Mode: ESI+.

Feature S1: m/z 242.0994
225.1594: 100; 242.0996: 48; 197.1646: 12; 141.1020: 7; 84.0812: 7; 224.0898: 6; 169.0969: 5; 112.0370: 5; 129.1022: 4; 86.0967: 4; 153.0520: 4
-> Composition C9H17NNaO5+; not identified further. Some main peaks are unassigned, so the spectrum may be mixed. RT = 6.1 min

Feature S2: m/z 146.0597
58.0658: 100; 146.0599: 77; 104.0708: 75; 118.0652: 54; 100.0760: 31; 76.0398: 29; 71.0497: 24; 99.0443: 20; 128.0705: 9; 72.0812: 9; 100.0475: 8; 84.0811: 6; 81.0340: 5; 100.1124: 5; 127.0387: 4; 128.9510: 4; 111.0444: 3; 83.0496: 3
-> Tentative composition C9H8NO+. May be an in-source fragment. RT = 5.9 min

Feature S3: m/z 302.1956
302.1957: 100 [precursor]; 202.1071: 99 [C9H16NO4+]; 162.0758: 33 [C6H12NO4+]; 70.0657: 14 [C4H8N+]; 213.1233: 10; 145.0494: 8 [C6H9O4+ from *CCOC(=O)CCC(=O)O]; 72.0814: 5 [C4H10N+]; 116.0706: 5 [C5H10NO2+]; 123.1167: 4; 85.0650: 4; 246.1332: 3
-> Likely CC1(C)CC(O)CC(C)(C)N1CCOC(=O)CCC(=O)O (C15H27NO5, [M+H]+). Confidence 0.71. RT = 5.9 min.
Chance of each structure for C15H27NO5 [M+H]+: 0.71 CC1(C)CC(O)CC(C)(C)N1CCOC(=O)CCC(=O)O | 0.29 something else

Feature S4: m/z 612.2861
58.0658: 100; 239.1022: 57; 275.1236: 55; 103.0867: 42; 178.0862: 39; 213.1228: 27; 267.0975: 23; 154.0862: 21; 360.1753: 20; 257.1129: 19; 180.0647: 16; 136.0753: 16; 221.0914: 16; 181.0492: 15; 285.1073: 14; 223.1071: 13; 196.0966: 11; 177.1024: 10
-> Fragments with one fitting formula: 154.0862 C8H12NO2+, 136.0753 C8H10NO+, 103.0867 C4H11N2O+. Possible markers: 136.0753 (tyrosine immonium). RT = 5.9 min

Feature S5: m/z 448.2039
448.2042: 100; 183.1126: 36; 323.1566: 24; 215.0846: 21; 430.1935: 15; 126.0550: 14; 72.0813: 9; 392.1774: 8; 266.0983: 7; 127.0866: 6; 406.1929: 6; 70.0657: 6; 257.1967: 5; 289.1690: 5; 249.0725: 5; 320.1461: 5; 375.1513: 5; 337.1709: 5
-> Losses from the precursor: H2O to 430.1935. Fragments with one fitting formula: 127.0866 C6H11N2O+, 126.0550 C6H8NO2+. Formula candidates: C18H34N5O4S2+ 0.12. RT = 6.0 min

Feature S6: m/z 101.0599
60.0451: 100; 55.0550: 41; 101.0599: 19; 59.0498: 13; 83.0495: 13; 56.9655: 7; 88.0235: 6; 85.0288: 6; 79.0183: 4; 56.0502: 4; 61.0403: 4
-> Tentative composition C5H9O2+. RT = 6.1 min

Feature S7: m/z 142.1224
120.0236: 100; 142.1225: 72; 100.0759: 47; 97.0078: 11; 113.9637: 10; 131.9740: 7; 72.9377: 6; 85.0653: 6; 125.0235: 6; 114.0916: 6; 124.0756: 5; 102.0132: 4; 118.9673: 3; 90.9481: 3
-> Composition C8H16NO+; not identified further. Another ion of the same compound would help confirm this. RT = 6.0 min

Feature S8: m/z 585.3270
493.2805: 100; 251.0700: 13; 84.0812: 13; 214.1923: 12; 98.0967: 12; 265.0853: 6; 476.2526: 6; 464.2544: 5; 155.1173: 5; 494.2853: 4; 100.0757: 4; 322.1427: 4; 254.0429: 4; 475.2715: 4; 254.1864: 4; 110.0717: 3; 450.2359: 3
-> Fragments with one fitting formula: 98.0967 C6H12N+, 84.0812 C5H10N+. Formula candidates: C31H45N4O7+ 0.14. RT = 5.9 min

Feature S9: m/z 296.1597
181.0979: 100 [C9H13N2O2+]; 84.0812: 83 [C5H10N+]; 70.0657: 67 [C4H8N+]; 296.1595: 59 [precursor]; 125.1074: 59 [C7H13N2+]; 199.1077: 59 [C9H15N2O3+ loss of C5H7NO]; 72.0813: 53 [C4H10N+]; 153.1021: 51 [C8H13N2O+]; 137.0458: 50; 130.0864: 50 [C6H12NO2+]; 128.0704: 42 [C6H10NO2+]; 250.1286: 40; 116.0709: 26 [C5H10NO2+]; 147.1126: 23 [C6H15N2O2+]; 131.0898: 23; 181.0851: 23 [C10H13O3+]; 188.0706: 21 [C11H10NO2+]; 118.0864: 20 [C5H12NO2+]
-> Likely formula C14H21N3O4 ([M+H]+, ion C14H22N3O4+). Confidence 0.74. RT = 5.9 min

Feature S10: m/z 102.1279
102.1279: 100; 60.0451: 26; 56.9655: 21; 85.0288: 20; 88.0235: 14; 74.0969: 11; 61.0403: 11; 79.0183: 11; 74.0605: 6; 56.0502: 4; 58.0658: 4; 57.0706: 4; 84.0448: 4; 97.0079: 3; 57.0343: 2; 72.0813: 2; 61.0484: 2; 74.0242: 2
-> Likely formula C6H15N ([M+H]+, ion C6H16N+). RT = 6.0 min

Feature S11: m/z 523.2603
126.0549: 100 [C6H8NO2+]; 189.0867: 42 [C7H13N2O4+]; 186.0760: 39 [C8H12NO4+]; 485.3576: 32; 204.0864: 32 [C8H14NO5+]; 161.0920: 31 [C6H13N2O3+]; 144.0657: 30 [C6H10NO3+]; 138.0547: 29 [C7H8NO2+]; 84.0447: 16 [C4H6NO+]; 143.0812: 15 [C6H11N2O2+]; 132.1018: 13 [C6H14NO2+]; 116.0708: 13 [C5H10NO2+]; 86.0967: 12 [C5H12N+]; 184.1693: 11 [C11H22NO+]; 98.0601: 10 [C5H8NO+]; 60.0450: 9 [C2H6NO+]; 302.1697: 9; 168.0651: 8 [C8H10NO3+]
-> Likely formula C21H38N4O11 ([M+H]+, ion C21H39N4O11+). Confidence 0.79. RT = 6.1 min

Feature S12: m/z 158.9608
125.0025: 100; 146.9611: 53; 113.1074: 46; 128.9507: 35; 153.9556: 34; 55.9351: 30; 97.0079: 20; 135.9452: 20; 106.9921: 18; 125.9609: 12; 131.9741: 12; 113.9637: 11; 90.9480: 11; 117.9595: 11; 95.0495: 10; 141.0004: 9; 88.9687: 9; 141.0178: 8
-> Likely inorganic or metal-containing ion. Confidence 0.80. RT = 5.9 min

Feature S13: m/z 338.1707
338.1703: 100 [precursor]; 167.0812: 26 [C8H11N2O2+]; 84.0812: 22 [C5H10N+]; 130.0861: 18 [C6H12NO2+]; 86.0967: 10 [C5H12N+]; 70.0657: 10 [C4H8N+]; 126.0912: 9 [C7H12NO+]; 116.0708: 4 [C5H10NO2+]; 72.0812: 3 [C4H10N+]; 296.1605: 3 [C14H22N3O4+ loss of C2H2O]; 85.0651: 2 [C5H9O+]; 192.0079: 2; 154.0863: 2 [C8H12NO2+]; 110.0714: 2 [C5H8N3+]; 60.0449: 2 [C2H6NO+]; 303.1335: 2 [C16H19N2O4+ loss of H2O + NH3]; 172.0965: 2 [C8H14NO3+]; 278.1141: 1 [C13H16N3O4+ loss of C3H8O]
-> Tentative composition C16H24N3O5+. Confidence 0.72. RT = 6.1 min

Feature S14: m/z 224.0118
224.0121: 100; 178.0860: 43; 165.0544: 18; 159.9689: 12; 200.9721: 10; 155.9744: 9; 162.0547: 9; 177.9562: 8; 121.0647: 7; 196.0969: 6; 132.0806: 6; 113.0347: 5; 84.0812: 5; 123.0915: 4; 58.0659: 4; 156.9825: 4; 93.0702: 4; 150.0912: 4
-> Unknown. RT = 6.0 min

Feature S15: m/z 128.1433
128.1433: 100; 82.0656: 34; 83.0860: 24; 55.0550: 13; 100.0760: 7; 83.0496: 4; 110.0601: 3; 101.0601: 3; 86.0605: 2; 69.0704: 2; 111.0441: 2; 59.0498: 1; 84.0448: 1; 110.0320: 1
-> Tentative composition C8H18N+. This spectrum alone may not be enough to confirm it. RT = 6.1 min

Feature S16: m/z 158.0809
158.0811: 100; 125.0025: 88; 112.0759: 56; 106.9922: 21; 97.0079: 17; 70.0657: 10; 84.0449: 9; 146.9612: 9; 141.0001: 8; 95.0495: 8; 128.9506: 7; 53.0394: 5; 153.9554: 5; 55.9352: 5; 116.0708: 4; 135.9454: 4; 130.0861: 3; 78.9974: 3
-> Likely formula C7H11NO3 ([M+H]+, ion C7H12NO3+). RT = 6.1 min

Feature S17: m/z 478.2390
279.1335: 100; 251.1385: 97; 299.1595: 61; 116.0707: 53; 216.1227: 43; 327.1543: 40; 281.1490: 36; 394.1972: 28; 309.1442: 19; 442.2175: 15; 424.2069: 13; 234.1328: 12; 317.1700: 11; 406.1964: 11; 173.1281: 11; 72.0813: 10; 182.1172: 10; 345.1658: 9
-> Fragments with one fitting formula: 173.1281 C8H17N2O2+, 116.0707 C5H10NO2+. RT = 5.9 min

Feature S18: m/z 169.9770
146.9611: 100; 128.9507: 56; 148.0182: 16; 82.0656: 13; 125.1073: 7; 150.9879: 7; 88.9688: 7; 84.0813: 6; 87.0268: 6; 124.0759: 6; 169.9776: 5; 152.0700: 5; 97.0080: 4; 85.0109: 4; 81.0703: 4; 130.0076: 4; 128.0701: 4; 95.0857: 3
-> Reads as iron adduct ion (FeC4H6N2O2+). Confidence 0.77. RT = 6.1 min

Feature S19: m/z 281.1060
281.1064: 100 [precursor]; 123.0791: 53 [C6H9N3+•]; 122.0713: 25 [C6H8N3+]; 165.0769: 9 [C7H9N4O+]; 84.0812: 5 [C5H10N+]; 149.0234: 4; 150.0266: 3; 81.0450: 3 [C4H5N2+]; 70.0657: 2; 95.0862: 2; 83.0858: 2
-> [M+H]+ of C12H16N4O2S; best candidate, uncertain: Cc1ncc(Cn2c(C)c(CCO)sc2=O)c(N)n1. Confidence 0.63. RT = 5.9 min.
Chance of each structure for C12H16N4O2S [M+H]+: 0.63 Cc1ncc(Cn2c(C)c(CCO)sc2=O)c(N)n1 | 0.37 something else

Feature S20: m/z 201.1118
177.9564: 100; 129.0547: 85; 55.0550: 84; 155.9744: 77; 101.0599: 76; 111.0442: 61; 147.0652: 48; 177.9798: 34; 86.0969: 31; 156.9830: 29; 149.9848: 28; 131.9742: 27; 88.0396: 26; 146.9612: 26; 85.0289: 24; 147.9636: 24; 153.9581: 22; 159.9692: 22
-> Possibly a dimer of the ion at 101.0599. Losses from the precursor: C6H10O4 to 55.0550. Fragments with one fitting formula: 147.0652 C6H11O4+, 129.0547 C6H9O3+, 111.0442 C6H7O2+, 101.0599 C5H9O2+, 85.0289 C4H5O2+. RT = 6.0 min

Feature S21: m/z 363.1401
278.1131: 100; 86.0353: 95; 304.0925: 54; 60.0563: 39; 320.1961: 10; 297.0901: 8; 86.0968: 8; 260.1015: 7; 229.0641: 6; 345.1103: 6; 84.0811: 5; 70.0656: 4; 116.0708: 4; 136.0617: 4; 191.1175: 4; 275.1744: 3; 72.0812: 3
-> Fragments with one fitting formula: 86.0968 C5H12N+. RT = 6.0 min

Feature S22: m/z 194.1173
194.1171: 100 [precursor]; 135.0439: 26 [C8H7O2+ loss of C3H9N]; 170.9730: 10; 153.0543: 10; 58.0658: 8 [C3H8N+]; 141.9704: 6; 89.0602: 5; 177.0536: 4; 163.0387: 3; 135.0913: 2; 125.0596: 2 [C7H9O2+ loss of C4H7N]; 148.0753: 2 [C9H10NO+ loss of C2H6O]; 166.0856: 2 [C9H12NO2+ loss of C2H4]; 129.9786: 2; 159.1166: 2; 111.9682: 2; 120.0809: 2 [C8H10N+ loss of C3H6O2]; 145.0281: 2
-> Likely formula C11H15NO2 ([M+H]+, ion C11H16NO2+). Confidence 0.88. RT = 6.0 min

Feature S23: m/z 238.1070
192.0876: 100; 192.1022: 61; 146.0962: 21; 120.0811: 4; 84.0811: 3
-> Composition C12H16NO4+; not identified further. RT = 6.1 min

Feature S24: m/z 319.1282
301.1177: 100 [C16H17N2O4+ loss of H2O]; 319.1287: 34 [precursor]; 211.0861: 33 [C13H11N2O+]; 126.0531: 8; 223.0857: 4; 168.0653: 4; 283.1060: 3; 116.0691: 3
-> Likely formula C16H18N2O5 ([M+H]+, ion C16H19N2O5+). Confidence 0.79. RT = 6.0 min.
Chance of each structure for C16H18N2O5 [M+H]+: 0.11 1-(9H-pyrido[3,4-b]indol-1-yl)pentane-1,2,3,4,5-pentol, OCC(O)C(O)C(O)C(O)c1nccc2c1[nH]c1ccccc12 (in silico) | 0.06 OCc1cc2c([nH]c3ccccc32)c(C(O)C(O)C(O)CO)n1 | 0.04 1-(1H-perimidin-2-yl)pentane-1,2,3,4,5-pentol, OCC(O)C(O)C(O)C(O)C1=Nc2cccc3cccc(c23)N1 | 0.79 something else

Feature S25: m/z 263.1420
263.1418: 100 [precursor]; 204.0683: 12 [C8H14NO3S+ loss of C3H9N]; 72.0812: 7 [C4H10N+]; 104.0531: 5 [C4H10NS+]; 84.0810: 5 [C5H10N+]; 60.0814: 5 [C3H10N+]; 157.0758: 5; 217.1365: 4 [C10H21N2OS+ loss of CH2O2]; 156.0650: 3 [C7H10NO3+]; 175.0864: 3; 128.0704: 3 [C6H10NO2+]; 95.0857: 3 [C7H11+]; 56.0501: 2 [C3H6N+]; 70.0656: 2 [C4H8N+]; 109.1013: 2 [C8H13+]; 81.0704: 2 [C6H9+]; 245.2262: 2; 176.0742: 2 [C7H14NO2S+ loss of C4H9NO]
-> Tentative composition C11H23N2O3S+. Confidence 0.54. RT = 6.1 min.
Chance of each structure for C11H22N2O3S [M+H]+: 0.22 methionylisoleucine, CCC(C)C(NC(=O)C(N)CCSC)C(=O)O | 0.78 something else

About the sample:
Organism or sample type: Mus musculus
Treatment: high-fat diet
Data set: The effect of Hyperoside in High-fat Fed mus on Metabolism
